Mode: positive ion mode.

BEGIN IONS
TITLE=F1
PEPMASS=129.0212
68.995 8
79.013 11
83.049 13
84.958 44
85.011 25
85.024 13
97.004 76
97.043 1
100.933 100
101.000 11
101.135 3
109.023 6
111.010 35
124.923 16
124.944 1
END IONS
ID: Reads as inorganic or metal-containing ion. Confidence 0.80. Retention time: 2.5 min.

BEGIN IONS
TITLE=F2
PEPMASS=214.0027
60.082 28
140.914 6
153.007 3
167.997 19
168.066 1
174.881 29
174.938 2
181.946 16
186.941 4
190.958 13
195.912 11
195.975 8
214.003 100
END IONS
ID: Precursor loses CH2O2 to 167.997. Retention time: 2.5 min.

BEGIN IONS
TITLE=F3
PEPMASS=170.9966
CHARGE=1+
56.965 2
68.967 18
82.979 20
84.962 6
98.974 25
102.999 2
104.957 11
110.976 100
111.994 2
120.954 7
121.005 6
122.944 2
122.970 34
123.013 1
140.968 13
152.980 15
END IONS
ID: Reads as inorganic or metal-containing ion. Confidence 0.80. Retention time: 1.5 min.

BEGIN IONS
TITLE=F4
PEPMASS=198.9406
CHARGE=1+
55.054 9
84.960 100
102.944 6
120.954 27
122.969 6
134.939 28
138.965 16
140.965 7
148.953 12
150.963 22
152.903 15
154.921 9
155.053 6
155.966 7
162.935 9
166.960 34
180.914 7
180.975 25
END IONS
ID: Reads as inorganic or metal-containing ion. Confidence 0.80. Retention time: 2.8 min.

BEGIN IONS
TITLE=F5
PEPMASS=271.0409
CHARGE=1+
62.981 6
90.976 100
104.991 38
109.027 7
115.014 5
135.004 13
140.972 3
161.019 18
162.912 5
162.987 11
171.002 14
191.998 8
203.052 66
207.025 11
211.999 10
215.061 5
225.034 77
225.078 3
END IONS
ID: Precursor loses CH2O2 to 225.034, CH2O2 + H2O to 207.025, C6H12O6 to 90.976. Tentative formulas, best first: C8H16O6PS+ 0.09. Retention time: 1.2 min.

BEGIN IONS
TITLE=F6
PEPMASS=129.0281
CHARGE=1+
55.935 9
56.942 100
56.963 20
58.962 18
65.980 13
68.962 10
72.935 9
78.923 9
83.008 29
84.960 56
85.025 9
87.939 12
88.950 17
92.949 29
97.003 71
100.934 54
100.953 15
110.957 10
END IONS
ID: Reads as inorganic or metal-containing ion. This scan alone may not settle the call. Confidence 0.78. Retention time: 1.8 min.

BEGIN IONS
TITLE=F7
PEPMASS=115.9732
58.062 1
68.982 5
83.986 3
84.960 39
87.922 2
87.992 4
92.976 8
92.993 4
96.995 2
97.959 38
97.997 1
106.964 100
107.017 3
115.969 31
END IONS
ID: Reads as inorganic or metal-containing ion. Confidence 0.80. Retention time: 2.2 min.

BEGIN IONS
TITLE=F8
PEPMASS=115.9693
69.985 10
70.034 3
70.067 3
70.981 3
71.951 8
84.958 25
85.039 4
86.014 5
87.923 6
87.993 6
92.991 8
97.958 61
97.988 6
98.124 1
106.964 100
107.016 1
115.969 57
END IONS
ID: Reads as inorganic or metal-containing ion. Confidence 0.80. Retention time: 2.0 min.

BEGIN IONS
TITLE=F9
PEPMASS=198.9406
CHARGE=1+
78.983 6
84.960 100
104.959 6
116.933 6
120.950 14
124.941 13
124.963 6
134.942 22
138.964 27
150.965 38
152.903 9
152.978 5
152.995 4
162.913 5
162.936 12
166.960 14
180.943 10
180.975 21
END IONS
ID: Reads as inorganic or metal-containing ion. Confidence 0.80. Retention time: 2.0 min.

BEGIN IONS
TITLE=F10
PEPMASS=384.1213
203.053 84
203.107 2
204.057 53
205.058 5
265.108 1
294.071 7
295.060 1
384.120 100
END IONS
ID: Precursor loses C6H12O6 to 204.057. Tentative formulas, best first: C17H23NO7P+ 0.42; C19H18N3O6+ 0.20. Retention time: 1.2 min.

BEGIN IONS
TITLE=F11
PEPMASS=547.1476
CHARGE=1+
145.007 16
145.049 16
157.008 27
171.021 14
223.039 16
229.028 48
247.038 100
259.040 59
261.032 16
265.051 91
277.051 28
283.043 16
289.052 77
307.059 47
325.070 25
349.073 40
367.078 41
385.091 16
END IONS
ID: Composition C26H27O13+; not identified further. This scan alone may not settle the call. Confidence 0.97. Retention time: 1.4 min.
Peak formulas, by exact mass: 145.049 = C6H9O4+; 265.051 = C16H9O4+; 277.051 = C17H9O4+; 283.043 = C12H11O8+; 307.059 = C18H11O5+; 325.070 = C18H13O6+; 349.073 = C20H13O6+ (C6H14O7 lost); 367.078 = C20H15O7+ (C6H12O6 lost); 385.091 = C20H17O8+ (C6H10O5 lost)

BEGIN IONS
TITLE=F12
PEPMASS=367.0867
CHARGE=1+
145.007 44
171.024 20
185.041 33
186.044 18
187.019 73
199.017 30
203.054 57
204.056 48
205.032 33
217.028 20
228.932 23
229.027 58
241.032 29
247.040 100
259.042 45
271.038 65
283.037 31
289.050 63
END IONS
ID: Precursor loses C6H10O5 to 205.032. Tentative formulas, best first: C18H15N4O3S+ 0.22. Retention time: 1.5 min.

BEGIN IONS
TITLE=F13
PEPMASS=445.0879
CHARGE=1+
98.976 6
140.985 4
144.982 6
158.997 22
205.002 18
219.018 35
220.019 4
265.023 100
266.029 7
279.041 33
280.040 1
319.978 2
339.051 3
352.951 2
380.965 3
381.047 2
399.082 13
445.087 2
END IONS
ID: Precursor loses CH2O2 to 399.082, C6H12O6 to 265.023. Tentative formulas, best first: C24H17N2O5S+ 0.09. Retention time: 1.2 min.

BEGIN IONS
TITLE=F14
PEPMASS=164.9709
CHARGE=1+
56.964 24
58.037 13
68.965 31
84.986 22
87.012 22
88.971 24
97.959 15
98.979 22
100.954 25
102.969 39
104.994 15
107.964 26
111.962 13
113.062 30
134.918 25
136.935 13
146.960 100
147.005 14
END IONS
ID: Precursor loses H2O to 146.960, CH2O2 + H2O to 100.954. Retention time: 1.6 min.

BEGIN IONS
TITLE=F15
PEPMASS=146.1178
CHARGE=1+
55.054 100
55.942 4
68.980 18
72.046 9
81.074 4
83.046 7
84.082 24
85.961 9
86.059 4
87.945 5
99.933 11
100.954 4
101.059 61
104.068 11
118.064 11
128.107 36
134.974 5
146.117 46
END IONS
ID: Composition C7H16NO2+; not identified further. This scan alone may not settle the call. Confidence 0.95. Retention time: 1.7 min.
Peak formulas, by exact mass: 55.054 = C4H7+ (C3H9NO2 lost); 84.082 = C5H10N+ (C2H6O2 lost); 86.059 = C4H8NO+ (C3H8O lost); 101.059 = C5H9O2+ (C2H7N lost); 128.107 = C7H14NO+ (H2O lost); 146.117 = precursor

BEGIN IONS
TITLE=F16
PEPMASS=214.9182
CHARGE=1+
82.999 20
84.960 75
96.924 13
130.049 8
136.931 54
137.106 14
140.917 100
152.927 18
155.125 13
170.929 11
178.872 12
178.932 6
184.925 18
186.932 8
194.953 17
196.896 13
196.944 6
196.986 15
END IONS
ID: Precursor loses CO2 to 170.929, C2H2O3 to 140.917. Retention time: 2.3 min.

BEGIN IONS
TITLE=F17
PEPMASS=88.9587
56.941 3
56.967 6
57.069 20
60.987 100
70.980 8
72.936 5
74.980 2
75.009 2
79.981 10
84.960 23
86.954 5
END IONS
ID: Reads as inorganic or metal-containing ion. Confidence 0.80. Retention time: 2.5 min.

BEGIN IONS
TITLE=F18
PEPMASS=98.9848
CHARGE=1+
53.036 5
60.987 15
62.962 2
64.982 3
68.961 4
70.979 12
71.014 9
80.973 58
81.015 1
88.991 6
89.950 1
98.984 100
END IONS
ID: Reads as inorganic or metal-containing ion. Confidence 0.80. Retention time: 1.8 min.

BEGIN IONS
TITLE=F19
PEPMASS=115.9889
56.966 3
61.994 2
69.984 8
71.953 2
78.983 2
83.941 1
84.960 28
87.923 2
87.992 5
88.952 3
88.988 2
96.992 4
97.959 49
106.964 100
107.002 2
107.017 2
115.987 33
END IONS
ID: Reads as inorganic or metal-containing ion. Confidence 0.80. Retention time: 0.5 min.

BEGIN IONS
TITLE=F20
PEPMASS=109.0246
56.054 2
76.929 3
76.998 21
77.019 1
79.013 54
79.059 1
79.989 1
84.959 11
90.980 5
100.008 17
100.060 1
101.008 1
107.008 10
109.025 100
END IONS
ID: Precursor loses CH2O to 79.013, CH4O to 76.998. Retention time: 2.9 min.

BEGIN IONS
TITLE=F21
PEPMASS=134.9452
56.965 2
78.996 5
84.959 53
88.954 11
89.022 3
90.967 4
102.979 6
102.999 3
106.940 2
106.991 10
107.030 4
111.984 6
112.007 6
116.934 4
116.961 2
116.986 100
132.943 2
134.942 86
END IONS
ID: Reads as inorganic or metal-containing ion. Confidence 0.80. Retention time: 1.7 min.

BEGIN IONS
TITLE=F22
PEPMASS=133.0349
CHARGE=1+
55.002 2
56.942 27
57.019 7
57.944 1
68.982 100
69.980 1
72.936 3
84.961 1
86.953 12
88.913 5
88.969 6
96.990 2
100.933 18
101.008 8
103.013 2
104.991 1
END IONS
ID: Reads as magnesium adduct ion (MgC3H9O4+). Confidence 0.74. Retention time: 2.7 min.

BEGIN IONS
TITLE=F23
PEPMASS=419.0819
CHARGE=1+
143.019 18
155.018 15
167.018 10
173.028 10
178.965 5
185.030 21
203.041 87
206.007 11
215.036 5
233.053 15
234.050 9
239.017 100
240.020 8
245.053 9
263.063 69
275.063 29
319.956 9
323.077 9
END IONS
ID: Precursor loses C6H12O6 to 239.017. Tentative formulas, best first: C15H20N2O10P+ 0.09. Retention time: 1.3 min.

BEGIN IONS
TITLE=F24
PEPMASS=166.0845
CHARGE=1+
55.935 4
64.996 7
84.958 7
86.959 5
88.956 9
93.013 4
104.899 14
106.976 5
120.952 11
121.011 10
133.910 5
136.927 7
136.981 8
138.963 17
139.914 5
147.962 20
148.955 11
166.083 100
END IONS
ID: Tentative composition C7H13NNaO2+. Another ion of the same compound would help confirm this. Retention time: 2.0 min.

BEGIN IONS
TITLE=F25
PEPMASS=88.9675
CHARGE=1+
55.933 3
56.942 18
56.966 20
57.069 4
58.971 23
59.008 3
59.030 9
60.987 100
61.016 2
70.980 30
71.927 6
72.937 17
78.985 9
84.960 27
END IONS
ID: Reads as inorganic or metal-containing ion. Confidence 0.80. Retention time: 2.9 min.

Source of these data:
Instrument: 6545 Q-TOF LC/MS
Study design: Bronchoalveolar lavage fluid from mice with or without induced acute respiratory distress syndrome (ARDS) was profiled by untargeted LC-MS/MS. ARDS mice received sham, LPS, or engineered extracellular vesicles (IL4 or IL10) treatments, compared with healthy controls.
Sample: run type: blank
Dataset: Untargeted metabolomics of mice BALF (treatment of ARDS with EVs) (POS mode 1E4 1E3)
